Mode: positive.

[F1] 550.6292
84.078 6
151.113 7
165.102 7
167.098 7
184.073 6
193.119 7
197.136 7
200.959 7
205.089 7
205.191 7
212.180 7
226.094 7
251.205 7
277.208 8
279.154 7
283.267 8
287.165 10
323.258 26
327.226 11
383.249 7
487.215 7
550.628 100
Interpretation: Ion formula probably C38H80N+. Retention 7.6 min.

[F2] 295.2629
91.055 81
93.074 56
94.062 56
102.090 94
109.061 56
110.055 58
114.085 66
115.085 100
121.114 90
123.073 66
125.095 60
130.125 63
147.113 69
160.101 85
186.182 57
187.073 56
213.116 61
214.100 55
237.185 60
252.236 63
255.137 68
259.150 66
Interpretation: Ion formula probably C19H35O2+. Some main peaks are unassigned, so the spectrum may be mixed. Retention 9.4 min.

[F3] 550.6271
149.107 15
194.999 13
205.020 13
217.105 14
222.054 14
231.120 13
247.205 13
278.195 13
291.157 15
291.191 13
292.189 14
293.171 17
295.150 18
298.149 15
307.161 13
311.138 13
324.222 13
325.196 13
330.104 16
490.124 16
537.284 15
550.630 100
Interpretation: Ion formula probably C38H80N+. Some main peaks are unassigned, so the spectrum may be mixed. Retention 5.9 min.

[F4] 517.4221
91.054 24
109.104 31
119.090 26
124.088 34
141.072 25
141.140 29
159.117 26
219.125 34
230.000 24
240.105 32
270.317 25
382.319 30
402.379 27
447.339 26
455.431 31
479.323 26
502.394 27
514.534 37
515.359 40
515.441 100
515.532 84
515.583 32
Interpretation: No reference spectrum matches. No formula scored well. Small ions: 159.117 C12H15+, 91.054 C7H7+. Often a marker: 91.054 (benzyl or tropylium); isomers are possible. Retention 11.6 min.

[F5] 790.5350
120.966 5
164.009 24
177.119 5
184.074 100 C5H15NO4P+
185.078 13
201.156 6
231.138 6 C15H19O2+
247.201 6
297.336 6
356.297 6
421.281 6
446.276 5
635.521 8
647.496 5
649.511 16
650.522 13
651.530 14 C43H71O4+
747.500 9
758.559 6
786.616 7
788.618 19
790.539 28 C45H77NO8P+ precursor
Interpretation: Ion formula probably C45H77NO8P+. Retention 13.1 min.

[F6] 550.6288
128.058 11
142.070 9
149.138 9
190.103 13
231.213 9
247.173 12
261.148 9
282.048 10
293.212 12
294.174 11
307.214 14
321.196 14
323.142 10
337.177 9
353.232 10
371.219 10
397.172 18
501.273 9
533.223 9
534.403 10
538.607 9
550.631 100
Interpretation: Ion formula probably C38H80N+. Some main peaks are unassigned, so the spectrum may be mixed. Retention 6.5 min.

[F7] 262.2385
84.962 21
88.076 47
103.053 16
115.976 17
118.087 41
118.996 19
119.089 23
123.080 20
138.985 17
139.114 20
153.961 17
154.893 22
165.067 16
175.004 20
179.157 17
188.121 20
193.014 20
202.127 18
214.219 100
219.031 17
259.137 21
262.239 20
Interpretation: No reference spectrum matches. No formula scored well. Small ions: 118.087 C5H12NO2+, 88.076 C4H10NO+. Retention 5.0 min.

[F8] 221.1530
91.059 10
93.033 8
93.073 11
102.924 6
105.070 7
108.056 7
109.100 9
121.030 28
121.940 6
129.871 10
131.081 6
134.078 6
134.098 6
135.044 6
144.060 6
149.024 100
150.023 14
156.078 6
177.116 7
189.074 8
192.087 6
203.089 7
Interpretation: Ion formula probably C14H21O2+. Some main peaks are unassigned, so the spectrum may be mixed. Retention 5.6 min.

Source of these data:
MS platform: maXis
Run type: blank
Project: WinCF pH Experiments
Accession: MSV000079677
